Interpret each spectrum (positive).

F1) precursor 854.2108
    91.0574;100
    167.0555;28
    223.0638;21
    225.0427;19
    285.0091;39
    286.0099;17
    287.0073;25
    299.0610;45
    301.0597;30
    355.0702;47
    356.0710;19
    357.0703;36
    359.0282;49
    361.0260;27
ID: Likely siloxane background ion. This scan alone may not settle the call. RT 11.6 min.

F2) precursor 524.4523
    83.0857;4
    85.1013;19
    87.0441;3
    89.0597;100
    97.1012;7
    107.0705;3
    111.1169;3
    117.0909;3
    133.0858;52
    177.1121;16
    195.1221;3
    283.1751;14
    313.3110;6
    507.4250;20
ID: Main product ions: 507.4250 C28H59O7+, 283.1751 C12H27O7+, 97.1012 C7H13+, 85.1013 C6H13+. [M+NH4]+ of C28H58O7; a weak lead is CCCCCCCCCCCCCCCCOCCOCCOCCOCCOCCOCCO or something close to it. RT 11.9 min.
Possible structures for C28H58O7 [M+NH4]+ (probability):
  CCCCCCCCCCCCCCCCOCCOCCOCCOCCOCCOCCO: 0.57
  not listed: 0.43

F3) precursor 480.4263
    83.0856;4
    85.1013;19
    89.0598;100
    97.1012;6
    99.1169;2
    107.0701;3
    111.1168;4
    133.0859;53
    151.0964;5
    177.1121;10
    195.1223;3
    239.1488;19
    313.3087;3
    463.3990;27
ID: [M+NH4]+ of C26H54O6; a weak lead is 2-[2-[2-[2-(2-hexadecoxyethoxy)ethoxy]ethoxy]ethoxy]ethanol, CCCCCCCCCCCCCCCCOCCOCCOCCOCCOCCO or something close to it. RT 11.9 min.
Possible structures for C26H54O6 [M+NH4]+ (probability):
  2-[2-[2-[2-(2-hexadecoxyethoxy)ethoxy]ethoxy]ethoxy]ethanol, CCCCCCCCCCCCCCCCOCCOCCOCCOCCOCCO: 0.69
  not listed: 0.31

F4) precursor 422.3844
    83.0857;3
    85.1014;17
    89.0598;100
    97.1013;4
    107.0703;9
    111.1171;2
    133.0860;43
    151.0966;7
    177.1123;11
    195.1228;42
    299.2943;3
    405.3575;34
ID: [M+NH4]+ of C23H48O5; a weak lead is 2-[2-[2-(2-pentadecoxyethoxy)ethoxy]ethoxy]ethanol, CCCCCCCCCCCCCCCOCCOCCOCCOCCO or something close to it. Likely class: Organooxygen compounds. RT 11.6 min.
Possible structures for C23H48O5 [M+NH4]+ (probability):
  2-[2-[2-(2-pentadecoxyethoxy)ethoxy]ethoxy]ethanol, CCCCCCCCCCCCCCCOCCOCCOCCOCCO: 0.52
  not listed: 0.48

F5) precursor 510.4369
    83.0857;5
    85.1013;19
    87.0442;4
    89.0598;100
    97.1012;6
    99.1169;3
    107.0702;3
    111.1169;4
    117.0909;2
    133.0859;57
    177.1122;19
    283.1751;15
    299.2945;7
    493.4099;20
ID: Fragment formulas: 493.4099 C27H57O7+, 283.1751 C12H27O7+, 97.1012 C7H13+, 85.1013 C6H13+. [M+NH4]+ of C27H56O7; a weak lead is CCCCCCCCCCCCCCCOCCOCCOCCOCCOCCOCCO or something close to it. RT 11.6 min.
Possible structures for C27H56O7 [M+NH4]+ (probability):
  CCCCCCCCCCCCCCCOCCOCCOCCOCCOCCOCCO: 0.51
  not listed: 0.49

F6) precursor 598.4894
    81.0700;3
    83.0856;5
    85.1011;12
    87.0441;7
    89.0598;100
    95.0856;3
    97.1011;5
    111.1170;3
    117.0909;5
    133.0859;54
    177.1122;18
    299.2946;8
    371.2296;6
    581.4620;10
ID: Fragment formulas: 581.4620 C31H65O9+, 85.1011 C6H13+. [M+NH4]+ of C31H64O9; a weak lead is CCCCCCCCCCCCCCCOCCOCCOCCOCCOCCOCCOCCOCCO or something close to it. Likely class: Organooxygen compounds. RT 11.6 min.
Possible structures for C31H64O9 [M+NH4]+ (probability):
  CCCCCCCCCCCCCCCOCCOCCOCCOCCOCCOCCOCCOCCO: 0.67
  not listed: 0.33

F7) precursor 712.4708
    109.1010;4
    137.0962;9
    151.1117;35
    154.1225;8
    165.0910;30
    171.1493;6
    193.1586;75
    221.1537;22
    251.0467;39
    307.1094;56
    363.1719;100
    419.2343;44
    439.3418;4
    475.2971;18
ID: Ranked ion formulas (unconfirmed): C42H67NO6P+, score 0.34. Fragments with one fitting formula: 171.1493 C9H19N2O+, 154.1225 C9H16NO+, 151.1117 C10H15O+, 137.0962 C9H13O+. RT 11.6 min.

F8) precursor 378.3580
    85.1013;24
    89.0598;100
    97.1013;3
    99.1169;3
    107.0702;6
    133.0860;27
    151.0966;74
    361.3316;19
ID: Fragment formulas: 361.3316 C21H45O4+, 151.0966 C6H15O4+, 107.0702 C4H11O3+, 85.1013 C6H13+. [M+NH4]+ of C21H44O4; a weak lead is 2-[2-(2-pentadecoxyethoxy)ethoxy]ethanol, CCCCCCCCCCCCCCCOCCOCCOCCO or something close to it. Likely class: Organooxygen compounds. RT 11.6 min.
Possible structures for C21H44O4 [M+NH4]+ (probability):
  2-[2-(2-pentadecoxyethoxy)ethoxy]ethanol, CCCCCCCCCCCCCCCOCCOCCOCCO: 0.66
  not listed: 0.34

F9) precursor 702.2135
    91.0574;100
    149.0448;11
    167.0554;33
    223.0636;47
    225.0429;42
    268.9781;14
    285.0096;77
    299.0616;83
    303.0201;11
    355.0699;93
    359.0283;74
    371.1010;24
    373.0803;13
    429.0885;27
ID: Likely siloxane background ion. RT 12.0 min.

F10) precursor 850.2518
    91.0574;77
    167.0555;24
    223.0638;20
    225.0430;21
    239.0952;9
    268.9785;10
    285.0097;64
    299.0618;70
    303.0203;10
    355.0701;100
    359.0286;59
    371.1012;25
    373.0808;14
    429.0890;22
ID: Likely siloxane background ion. RT 11.6 min.

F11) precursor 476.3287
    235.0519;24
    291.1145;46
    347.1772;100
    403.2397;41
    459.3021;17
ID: Fragments: 347.1772 C20H28O3P+, 291.1145 C16H20O3P+. [M+NH4]+ of C28H43O3P; best candidate, uncertain: bis(2,4-ditert-butylphenyl) hydrogen phosphite, CC(C)(C)c1ccc(OP(O)Oc2ccc(C(C)(C)C)cc2C(C)(C)C)c(C(C)(C)C)c1. Likely class: Benzene and substituted derivatives. RT 11.9 min.
Possible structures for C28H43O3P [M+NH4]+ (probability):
  bis(2,4-ditert-butylphenyl) hydrogen phosphite, CC(C)(C)c1ccc(OP(O)Oc2ccc(C(C)(C)C)cc2C(C)(C)C)c(C(C)(C)C)c1: 0.57
  not listed: 0.43

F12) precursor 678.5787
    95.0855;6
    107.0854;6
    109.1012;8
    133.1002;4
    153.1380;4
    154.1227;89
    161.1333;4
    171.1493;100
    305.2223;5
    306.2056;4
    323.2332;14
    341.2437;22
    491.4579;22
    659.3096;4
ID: Ranked ion formulas (unconfirmed): C40H76N3O5+, score 0.24. Fragments with one fitting formula: 171.1493 C9H19N2O+, 154.1227 C9H16NO+, 109.1012 C8H13+, 107.0854 C8H11+, 95.0855 C7H11+. RT 11.8 min.

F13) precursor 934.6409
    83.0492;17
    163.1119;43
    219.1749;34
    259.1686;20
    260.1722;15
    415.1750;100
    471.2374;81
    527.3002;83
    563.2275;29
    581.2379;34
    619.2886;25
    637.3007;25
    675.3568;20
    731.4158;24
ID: Main product ions: 527.3002 C31H43O7+, 471.2374 C27H35O7+, 415.1750 C23H27O7+, 163.1119 C11H15O+. [M+NH4]+ of C56H84O10, probably CC(C)(C)c1cc(CCC(=O)OCC(CO)(COC(=O)CCc2cc(C(C)(C)C)c(O)c(C(C)(C)C)c2)COC(=O)CCc2cc(C(C)(C)C)c(O)c(C(C)(C)C)c2)cc(C(C)(C)C)c1O. RT 11.9 min.
Possible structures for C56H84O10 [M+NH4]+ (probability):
  CC(C)(C)c1cc(CCC(=O)OCC(CO)(COC(=O)CCc2cc(C(C)(C)C)c(O)c(C(C)(C)C)c2)COC(=O)CCc2cc(C(C)(C)C)c(O)c(C(C)(C)C)c2)cc(C(C)(C)C)c1O: 0.74
  not listed: 0.26

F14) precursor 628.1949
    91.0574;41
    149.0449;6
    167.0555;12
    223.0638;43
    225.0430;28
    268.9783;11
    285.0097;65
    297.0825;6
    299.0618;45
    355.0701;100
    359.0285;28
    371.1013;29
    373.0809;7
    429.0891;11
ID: Likely siloxane background ion. RT 11.5 min.

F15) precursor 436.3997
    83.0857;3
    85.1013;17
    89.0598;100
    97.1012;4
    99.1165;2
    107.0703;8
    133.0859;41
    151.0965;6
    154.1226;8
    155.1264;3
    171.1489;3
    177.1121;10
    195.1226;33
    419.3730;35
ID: Peaks explained: 419.3730 C24H51O5+, 195.1226 C8H19O5+. [M+NH4]+ of C24H50O5; probably 2-[2-[2-(2-hexadecoxyethoxy)ethoxy]ethoxy]ethanol, CCCCCCCCCCCCCCCCOCCOCCOCCOCCO or a near isomer. Likely class: Organooxygen compounds. RT 11.9 min.
Possible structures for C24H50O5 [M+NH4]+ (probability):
  2-[2-[2-(2-hexadecoxyethoxy)ethoxy]ethoxy]ethanol, CCCCCCCCCCCCCCCCOCCOCCOCCOCCO: 0.72
  not listed: 0.28

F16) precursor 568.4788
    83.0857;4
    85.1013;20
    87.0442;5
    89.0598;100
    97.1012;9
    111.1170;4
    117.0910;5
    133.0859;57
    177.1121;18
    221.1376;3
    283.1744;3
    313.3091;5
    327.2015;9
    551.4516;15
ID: Main product ions: 551.4516 C30H63O8+, 327.2015 C14H31O8+, 85.1013 C6H13+. [M+NH4]+ of C30H62O8; a weak lead is CCCCCCCCCCCCCCCCOCCOCCOCCOCCOCCOCCOCCO or something close to it. RT 11.9 min.
Possible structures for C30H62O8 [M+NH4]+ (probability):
  CCCCCCCCCCCCCCCCOCCOCCOCCOCCOCCOCCOCCO: 0.70
  not listed: 0.30

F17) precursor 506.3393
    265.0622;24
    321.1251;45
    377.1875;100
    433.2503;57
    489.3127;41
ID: Fragment formulas: 433.2503 C25H38O4P+, 377.1875 C21H30O4P+, 321.1251 C17H22O4P+. [M+NH4]+ of C29H45O4P; best candidate, uncertain: bis(2,4-ditert-butylphenyl) methyl phosphate, COP(=O)(Oc1ccc(C(C)(C)C)cc1C(C)(C)C)Oc1ccc(C(C)(C)C)cc1C(C)(C)C. RT 12.0 min.
Possible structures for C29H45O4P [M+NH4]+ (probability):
  bis(2,4-ditert-butylphenyl) methyl phosphate, COP(=O)(Oc1ccc(C(C)(C)C)cc1C(C)(C)C)Oc1ccc(C(C)(C)C)cc1C(C)(C)C: 0.64
  not listed: 0.36

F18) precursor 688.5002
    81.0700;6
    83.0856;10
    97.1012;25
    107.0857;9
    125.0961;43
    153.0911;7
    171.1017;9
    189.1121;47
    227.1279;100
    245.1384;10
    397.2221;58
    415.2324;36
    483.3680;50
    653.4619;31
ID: Peaks explained: 483.3680 C28H51O6+, 227.1279 C12H19O4+, 189.1121 C9H17O4+, 125.0961 C8H13O+. Best ion formula, uncertain: C37H70NO10+. RT 11.7 min.

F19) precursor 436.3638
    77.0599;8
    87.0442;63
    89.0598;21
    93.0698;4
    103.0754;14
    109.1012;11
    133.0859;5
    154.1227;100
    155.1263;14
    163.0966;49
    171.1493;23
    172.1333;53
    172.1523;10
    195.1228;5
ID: Ranked ion formulas (unconfirmed): C23H50NO6+, score 0.57. If C23H50NO6+: fragments: 172.1333 C9H18NO2+, 163.0966 C7H15O4+, 154.1227 C9H16NO+, 87.0442 C4H7O2+. RT 11.5 min.

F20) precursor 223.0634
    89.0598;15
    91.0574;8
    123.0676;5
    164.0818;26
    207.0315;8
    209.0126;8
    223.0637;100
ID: Likely siloxane background ion. This scan alone may not settle the call. RT 11.5 min.

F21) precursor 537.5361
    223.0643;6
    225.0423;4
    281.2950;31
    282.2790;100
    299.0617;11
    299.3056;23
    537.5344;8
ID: Peaks explained: 299.3056 C18H39N2O+, 282.2790 C18H36NO+, 281.2950 C18H37N2+. [M+H]+ of C34H68N2O2; probably N-[2-(hexadecanoylamino)ethyl]hexadecanamide, CCCCCCCCCCCCCCCC(=O)NCCNC(=O)CCCCCCCCCCCCCCC or a near isomer. Likely class: Fatty Acyls. RT 11.8 min.
Possible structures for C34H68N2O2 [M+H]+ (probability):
  N-[2-(hexadecanoylamino)ethyl]hexadecanamide, CCCCCCCCCCCCCCCC(=O)NCCNC(=O)CCCCCCCCCCCCCCC: 0.73
  2-hexyl-N-[2-(2-hexyldecanoylamino)ethyl]decanamide, CCCCCCCCC(CCCCCC)C(=O)NCCNC(=O)C(CCCCCC)CCCCCCCC: 0.04
  not listed: 0.23

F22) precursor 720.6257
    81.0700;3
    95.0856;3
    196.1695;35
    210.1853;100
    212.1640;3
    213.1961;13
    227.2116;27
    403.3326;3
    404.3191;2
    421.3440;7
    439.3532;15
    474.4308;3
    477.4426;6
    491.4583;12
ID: Ranked ion formulas (unconfirmed): C43H82N3O5+, score 0.30. RT 11.8 min.

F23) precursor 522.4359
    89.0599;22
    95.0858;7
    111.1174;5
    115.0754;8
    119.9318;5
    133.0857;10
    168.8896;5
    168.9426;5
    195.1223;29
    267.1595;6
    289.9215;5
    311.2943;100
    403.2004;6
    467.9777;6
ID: Fragments: 195.1223 C8H19O5+, 115.0754 C6H11O2+. Composition C28H60NO7+; not identified further. Much of the strong signal is not assigned to this ion. RT 12.0 min.

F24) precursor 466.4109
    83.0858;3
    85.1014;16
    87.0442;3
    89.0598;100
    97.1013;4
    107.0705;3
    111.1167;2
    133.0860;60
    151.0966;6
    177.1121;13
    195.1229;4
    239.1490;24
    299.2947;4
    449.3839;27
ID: Main product ions: 449.3839 C25H53O6+, 239.1490 C10H23O6+, 195.1229 C8H19O5+, 151.0966 C6H15O4+, 85.1014 C6H13+. [M+NH4]+ of C25H52O6; a weak lead is CCCCCCCCCCCCCCCOCCOCCOCCOCCOCCO or something close to it. Likely class: Organooxygen compounds. RT 11.6 min.
Possible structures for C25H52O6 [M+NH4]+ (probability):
  CCCCCCCCCCCCCCCOCCOCCOCCOCCOCCO: 0.54
  not listed: 0.46

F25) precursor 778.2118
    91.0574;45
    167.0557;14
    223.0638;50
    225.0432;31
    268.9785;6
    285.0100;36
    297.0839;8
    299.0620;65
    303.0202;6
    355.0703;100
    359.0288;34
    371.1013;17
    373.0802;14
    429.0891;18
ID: Likely siloxane background ion. RT 11.6 min.

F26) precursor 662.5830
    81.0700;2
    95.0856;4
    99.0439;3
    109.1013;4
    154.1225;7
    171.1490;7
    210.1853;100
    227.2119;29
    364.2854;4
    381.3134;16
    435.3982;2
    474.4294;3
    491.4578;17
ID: Ranked ion formulas (unconfirmed): C40H76N3O4+, score 0.14. Fragments with one fitting formula: 171.1490 C9H19N2O+, 154.1225 C9H16NO+. RT 11.6 min.

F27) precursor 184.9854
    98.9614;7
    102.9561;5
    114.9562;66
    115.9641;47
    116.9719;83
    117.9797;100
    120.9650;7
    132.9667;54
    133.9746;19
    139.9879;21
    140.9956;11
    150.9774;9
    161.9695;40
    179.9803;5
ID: Likely inorganic or metal-containing ion. RT 11.9 min.

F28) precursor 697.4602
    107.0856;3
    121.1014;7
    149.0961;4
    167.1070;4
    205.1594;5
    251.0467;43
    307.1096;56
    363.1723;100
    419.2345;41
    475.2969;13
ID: Ranked ion formulas (unconfirmed): C42H66O6P+, score 0.42. Fragments with one fitting formula: 121.1014 C9H13+. RT 11.6 min.

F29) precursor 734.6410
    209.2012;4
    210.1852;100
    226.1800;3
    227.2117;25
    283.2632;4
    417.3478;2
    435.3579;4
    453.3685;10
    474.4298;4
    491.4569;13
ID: Ranked ion formulas (unconfirmed): C44H84N3O5+, score 0.33. RT 12.0 min.

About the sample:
Acquired on: Q Exactive
This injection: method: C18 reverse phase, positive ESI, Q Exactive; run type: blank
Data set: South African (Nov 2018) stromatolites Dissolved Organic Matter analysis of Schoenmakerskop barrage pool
